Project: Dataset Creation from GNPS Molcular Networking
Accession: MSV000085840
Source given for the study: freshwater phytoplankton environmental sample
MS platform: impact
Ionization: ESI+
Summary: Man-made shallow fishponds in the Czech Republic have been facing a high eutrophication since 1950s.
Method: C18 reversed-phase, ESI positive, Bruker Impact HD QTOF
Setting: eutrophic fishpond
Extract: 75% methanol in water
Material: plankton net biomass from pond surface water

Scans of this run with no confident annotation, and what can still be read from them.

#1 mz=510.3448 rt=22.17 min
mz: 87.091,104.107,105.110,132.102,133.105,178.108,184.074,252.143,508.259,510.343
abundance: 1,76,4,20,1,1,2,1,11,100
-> [M+H]+ of C28H47NO7; probably LDGCC 18:4, CCC=CCC=CCC=CCC=CCCCCC(=O)OCC(O)COC(OCC[N+](C)(C)C)C(=O)[O-] or a near isomer. Class: Fatty Acyls.
Chance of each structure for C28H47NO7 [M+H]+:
- LDGCC 18:4, CCC=CCC=CCC=CCC=CCCCCC(=O)OCC(O)COC(OCC[N+](C)(C)C)C(=O)[O-] 0.76
- not listed 0.24
Peaks:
- 104.107 C5H14NO+
- 132.102 C6H14NO2+
- 510.343 C28H48NO7+ (precursor)

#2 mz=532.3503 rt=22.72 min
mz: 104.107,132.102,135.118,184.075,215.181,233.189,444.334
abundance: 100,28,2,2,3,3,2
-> Candidate ion formulas, none certain: C27H50NO9+, score 0.80. By mass alone: 104.107 C5H14NO+.

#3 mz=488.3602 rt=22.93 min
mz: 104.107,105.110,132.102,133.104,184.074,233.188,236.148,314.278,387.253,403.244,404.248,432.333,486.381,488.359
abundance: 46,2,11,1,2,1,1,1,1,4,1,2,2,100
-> [M+H]+ of C26H49NO7; probably CCCCCCC=CCCCCCCCC(=O)OCC(O)COC(OCC[N+](C)(C)C)C(=O)[O-] or a near isomer.
Chance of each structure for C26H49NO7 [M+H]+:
- CCCCCCC=CCCCCCCCC(=O)OCC(O)COC(OCC[N+](C)(C)C)C(=O)[O-] 0.75
- not listed 0.25
Peaks:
- 104.107 C5H14NO+
- 132.102 C6H14NO2+
- 488.359 C26H50NO7+ (precursor)

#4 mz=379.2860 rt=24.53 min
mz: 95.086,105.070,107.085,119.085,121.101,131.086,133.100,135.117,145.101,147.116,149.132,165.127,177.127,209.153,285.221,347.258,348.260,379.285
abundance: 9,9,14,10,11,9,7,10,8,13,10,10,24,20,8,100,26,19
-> Likely formula C23H38O4 ([M+H]+, ion C23H39O4+).
Peaks:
- 95.086 C7H11+
- 105.070 C8H9+
- 107.085 C8H11+
- 119.085 C9H11+
- 121.101 C9H13+
- 131.086 C10H11+
- 133.100 C10H13+
- 135.117 C10H15+
- 145.101 C11H13+
- 147.116 C11H15+
- 149.132 C11H17+
- 165.127 C11H17O+
- 177.127 C12H17O+
- 209.153 C13H21O2+
- 285.221 C20H29O+ loss of C3H10O3
- 347.258 C22H35O3+ loss of CH4O
- 379.285 C23H39O4+ (precursor)

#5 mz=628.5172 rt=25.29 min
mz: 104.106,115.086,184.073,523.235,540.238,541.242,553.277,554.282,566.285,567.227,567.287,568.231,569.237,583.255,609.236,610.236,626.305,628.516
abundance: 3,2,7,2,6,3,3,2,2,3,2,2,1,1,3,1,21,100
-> By mass alone: 115.086 C5H11N2O+, 104.106 C5H14NO+.

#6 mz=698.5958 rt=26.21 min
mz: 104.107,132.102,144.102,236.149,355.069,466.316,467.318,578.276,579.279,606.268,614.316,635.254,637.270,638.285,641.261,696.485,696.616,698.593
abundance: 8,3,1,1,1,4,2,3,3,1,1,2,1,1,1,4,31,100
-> By mass alone: 132.102 C6H14NO2+, 104.107 C5H14NO+.

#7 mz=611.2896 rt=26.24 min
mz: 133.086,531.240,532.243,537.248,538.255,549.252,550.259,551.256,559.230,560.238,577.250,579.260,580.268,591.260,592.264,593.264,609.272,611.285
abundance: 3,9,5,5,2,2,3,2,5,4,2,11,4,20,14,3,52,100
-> Ion formula probably C35H39N4O6+.

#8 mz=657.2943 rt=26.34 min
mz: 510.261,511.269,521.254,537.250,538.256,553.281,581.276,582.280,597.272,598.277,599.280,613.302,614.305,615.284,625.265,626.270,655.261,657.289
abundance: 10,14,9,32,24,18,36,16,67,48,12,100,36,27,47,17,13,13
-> Losses from the precursor: CH4O to 625.265, CO2 to 613.302, C2H4O2 to 597.272.

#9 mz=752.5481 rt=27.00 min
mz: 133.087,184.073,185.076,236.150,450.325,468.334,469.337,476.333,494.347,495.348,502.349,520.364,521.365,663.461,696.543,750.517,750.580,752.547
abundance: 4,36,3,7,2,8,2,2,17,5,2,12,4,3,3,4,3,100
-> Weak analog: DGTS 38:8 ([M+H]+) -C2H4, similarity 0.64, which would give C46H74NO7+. By mass alone: 133.087 C6H13O3+.

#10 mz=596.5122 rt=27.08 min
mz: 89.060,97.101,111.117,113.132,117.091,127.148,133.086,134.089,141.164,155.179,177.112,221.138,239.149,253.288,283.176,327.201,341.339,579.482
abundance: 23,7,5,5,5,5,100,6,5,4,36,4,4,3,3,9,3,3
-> Tentatively CCCCCCCCCCCCCCCCCCOCCOCCOCCOCCOCCOCCOCCO or a related isomer (C32H66O8, [M+NH4]+). Class: Organooxygen compounds.
Chance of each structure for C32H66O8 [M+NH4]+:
- CCCCCCCCCCCCCCCCCCOCCOCCOCCOCCOCCOCCOCCO 0.51
- not listed 0.49
Peaks:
- 97.101 C7H13+
- 111.117 C8H15+
- 113.132 C8H17+
- 117.091 C6H13O2+
- 127.148 C9H19+
- 141.164 C10H21+
- 239.149 C10H23O6+
- 327.201 C14H31O8+
